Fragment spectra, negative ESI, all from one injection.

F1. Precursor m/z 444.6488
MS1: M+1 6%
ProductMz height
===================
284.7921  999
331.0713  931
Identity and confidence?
Likely inorganic or metal-containing ion. This scan alone may not settle the call. Retention 5.3 min.

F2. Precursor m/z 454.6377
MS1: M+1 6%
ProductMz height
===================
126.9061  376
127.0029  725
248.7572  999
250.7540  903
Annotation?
Likely inorganic or metal-containing ion. Retention 5.3 min.

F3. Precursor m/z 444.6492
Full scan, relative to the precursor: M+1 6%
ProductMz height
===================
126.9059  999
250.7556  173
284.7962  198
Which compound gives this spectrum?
Likely inorganic or metal-containing ion. This scan alone may not settle the call. Retention 5.1 min.

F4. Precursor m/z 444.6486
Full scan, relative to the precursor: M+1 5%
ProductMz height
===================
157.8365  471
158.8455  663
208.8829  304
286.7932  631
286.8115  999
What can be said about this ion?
Likely inorganic or metal-containing ion. This scan alone may not settle the call. Retention 5.3 min.

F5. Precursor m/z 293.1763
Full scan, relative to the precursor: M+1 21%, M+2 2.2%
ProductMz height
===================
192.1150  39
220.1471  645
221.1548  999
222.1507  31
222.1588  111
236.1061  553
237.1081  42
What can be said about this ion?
Tentatively CC(C)(C)C1=CC(O)(CCC(=O)O)C=C(C(C)(C)C)C1=O or a related isomer (C17H26O4, [M-H]-). Class: Prenol lipids. Retention 5.5 min.
Annotated peaks: 236.1061 = C13H16O4-•; 221.1548 = C14H21O2- (C3H4O2 lost); 220.1471 = C14H20O2-•
Chance of each structure for C17H26O4 [M-H]-: 0.44 CC(C)(C)C1=CC(O)(CCC(=O)O)C=C(C(C)(C)C)C1=O; 0.10 2-(3,5-ditert-butyl-4-hydroxyphenoxy)propanoic acid, CC(Oc1cc(C(C)(C)C)c(O)c(C(C)(C)C)c1)C(=O)O; 0.46 other

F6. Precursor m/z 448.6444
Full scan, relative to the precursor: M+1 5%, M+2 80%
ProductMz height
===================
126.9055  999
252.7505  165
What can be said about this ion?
Likely inorganic or metal-containing ion. This scan alone may not settle the call. Retention 5.1 min.

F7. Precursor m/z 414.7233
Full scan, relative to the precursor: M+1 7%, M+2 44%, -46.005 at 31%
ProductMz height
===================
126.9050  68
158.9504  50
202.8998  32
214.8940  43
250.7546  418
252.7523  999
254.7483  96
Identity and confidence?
Likely inorganic or metal-containing ion. Retention 5.2 min.

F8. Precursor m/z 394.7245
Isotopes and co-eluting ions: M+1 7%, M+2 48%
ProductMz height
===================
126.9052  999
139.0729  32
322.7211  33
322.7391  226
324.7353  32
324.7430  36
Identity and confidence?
Likely inorganic or metal-containing ion. Retention 5.3 min.

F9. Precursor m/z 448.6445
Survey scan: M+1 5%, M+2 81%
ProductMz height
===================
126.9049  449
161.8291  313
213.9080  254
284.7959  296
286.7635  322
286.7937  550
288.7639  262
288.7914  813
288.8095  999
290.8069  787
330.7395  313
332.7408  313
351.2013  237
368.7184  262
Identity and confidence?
Likely inorganic or metal-containing ion. This scan alone may not settle the call. Retention 5.4 min.

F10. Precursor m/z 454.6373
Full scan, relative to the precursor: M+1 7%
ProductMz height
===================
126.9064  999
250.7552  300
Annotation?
Likely inorganic or metal-containing ion. This scan alone may not settle the call. Retention 5.4 min.

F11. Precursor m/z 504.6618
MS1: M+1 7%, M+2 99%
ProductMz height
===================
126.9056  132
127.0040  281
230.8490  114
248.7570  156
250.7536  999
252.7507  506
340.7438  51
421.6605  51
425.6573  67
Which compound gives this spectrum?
Likely inorganic or metal-containing ion. Retention 5.4 min.

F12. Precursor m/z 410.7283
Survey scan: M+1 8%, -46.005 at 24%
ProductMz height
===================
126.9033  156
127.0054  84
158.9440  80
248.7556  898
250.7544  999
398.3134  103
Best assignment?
Likely inorganic or metal-containing ion. Retention 5.2 min.

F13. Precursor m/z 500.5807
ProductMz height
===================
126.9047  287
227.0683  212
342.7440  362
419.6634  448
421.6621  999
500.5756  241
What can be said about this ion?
Likely inorganic or metal-containing ion. This scan alone may not settle the call. Retention 5.3 min.

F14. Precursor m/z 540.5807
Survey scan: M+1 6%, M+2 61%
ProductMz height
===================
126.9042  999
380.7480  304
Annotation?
Likely inorganic or metal-containing ion. This scan alone may not settle the call. Retention 5.7 min.

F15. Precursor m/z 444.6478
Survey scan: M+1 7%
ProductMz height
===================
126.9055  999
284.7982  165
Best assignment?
Likely inorganic or metal-containing ion. Retention 5.2 min.

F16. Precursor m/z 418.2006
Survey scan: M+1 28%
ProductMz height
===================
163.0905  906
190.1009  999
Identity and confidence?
Likely formula C22H25N7O2 ([M-H]-, ion C22H24N7O2-). This scan alone may not settle the call. Retention 5.3 min.
Annotated peaks: 190.1009 = C12H14O2-•
Chance of each structure for C22H25N7O2 [M-H]-: 0.28 Cn1cc(-c2[nH]c3cc(NC(=O)C(N)C4CCCCC4)cc4c3c2C=NNC4=O)cn1; 0.72 other

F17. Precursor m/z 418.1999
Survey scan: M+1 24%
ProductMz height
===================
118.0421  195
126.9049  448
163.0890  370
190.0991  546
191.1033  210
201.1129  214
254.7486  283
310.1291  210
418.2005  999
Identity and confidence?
The ion is C22H24N7O2-. This scan alone may not settle the call. Retention 5.4 min.

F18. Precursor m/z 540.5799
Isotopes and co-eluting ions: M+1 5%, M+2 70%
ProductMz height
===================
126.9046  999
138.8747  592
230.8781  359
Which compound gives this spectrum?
Likely inorganic or metal-containing ion. This scan alone may not settle the call. Retention 5.6 min.

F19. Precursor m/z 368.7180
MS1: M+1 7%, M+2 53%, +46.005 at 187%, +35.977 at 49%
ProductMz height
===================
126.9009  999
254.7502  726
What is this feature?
Likely inorganic or metal-containing ion. Retention 5.1 min.

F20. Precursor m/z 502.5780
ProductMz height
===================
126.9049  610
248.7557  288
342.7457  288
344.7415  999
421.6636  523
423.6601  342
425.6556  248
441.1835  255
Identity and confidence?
Likely inorganic or metal-containing ion. Retention 5.2 min.

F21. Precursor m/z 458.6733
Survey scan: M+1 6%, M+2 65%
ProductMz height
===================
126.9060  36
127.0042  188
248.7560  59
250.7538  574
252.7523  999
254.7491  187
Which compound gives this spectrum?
Likely inorganic or metal-containing ion. Retention 5.3 min.

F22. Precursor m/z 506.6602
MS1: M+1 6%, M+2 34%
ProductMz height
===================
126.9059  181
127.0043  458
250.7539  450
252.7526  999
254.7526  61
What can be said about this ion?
Likely inorganic or metal-containing ion. Retention 5.5 min.

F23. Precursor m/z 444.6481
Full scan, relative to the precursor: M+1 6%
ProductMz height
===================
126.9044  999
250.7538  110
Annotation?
Likely inorganic or metal-containing ion. This scan alone may not settle the call. Retention 5.1 min.

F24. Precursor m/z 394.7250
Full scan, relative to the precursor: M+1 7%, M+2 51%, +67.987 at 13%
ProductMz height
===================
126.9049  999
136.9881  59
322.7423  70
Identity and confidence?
Likely inorganic or metal-containing ion. This scan alone may not settle the call. Retention 5.3 min.

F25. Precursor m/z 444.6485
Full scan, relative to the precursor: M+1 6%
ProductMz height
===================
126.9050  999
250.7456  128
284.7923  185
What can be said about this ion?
Likely inorganic or metal-containing ion. Retention 5.1 min.

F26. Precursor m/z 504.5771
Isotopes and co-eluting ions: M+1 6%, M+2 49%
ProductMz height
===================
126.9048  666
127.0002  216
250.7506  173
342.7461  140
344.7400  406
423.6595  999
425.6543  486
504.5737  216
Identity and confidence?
Likely inorganic or metal-containing ion. Retention 5.3 min.

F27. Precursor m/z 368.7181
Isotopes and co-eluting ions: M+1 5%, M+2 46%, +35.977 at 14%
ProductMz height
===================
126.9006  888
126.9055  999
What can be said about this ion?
Likely inorganic or metal-containing ion. This scan alone may not settle the call. Retention 5.3 min.

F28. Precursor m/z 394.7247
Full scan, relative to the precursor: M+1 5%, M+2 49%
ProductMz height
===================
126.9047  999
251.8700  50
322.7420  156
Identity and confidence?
Likely inorganic or metal-containing ion. This scan alone may not settle the call. Retention 5.3 min.

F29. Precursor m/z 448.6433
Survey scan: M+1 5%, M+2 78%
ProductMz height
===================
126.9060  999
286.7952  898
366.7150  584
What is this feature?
Likely inorganic or metal-containing ion. This scan alone may not settle the call. Retention 5.2 min.

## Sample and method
Sample origin: Asparagopsis taxiformis
Acquired on: Bruker timsTOF
Preparation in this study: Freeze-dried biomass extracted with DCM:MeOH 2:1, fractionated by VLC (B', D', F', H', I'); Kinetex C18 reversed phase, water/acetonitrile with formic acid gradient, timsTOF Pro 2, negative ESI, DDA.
This injection: time: Winter; sampling year: 2021; extract: crude extract; material: gametophyte thalli; site: Bat galim
Title: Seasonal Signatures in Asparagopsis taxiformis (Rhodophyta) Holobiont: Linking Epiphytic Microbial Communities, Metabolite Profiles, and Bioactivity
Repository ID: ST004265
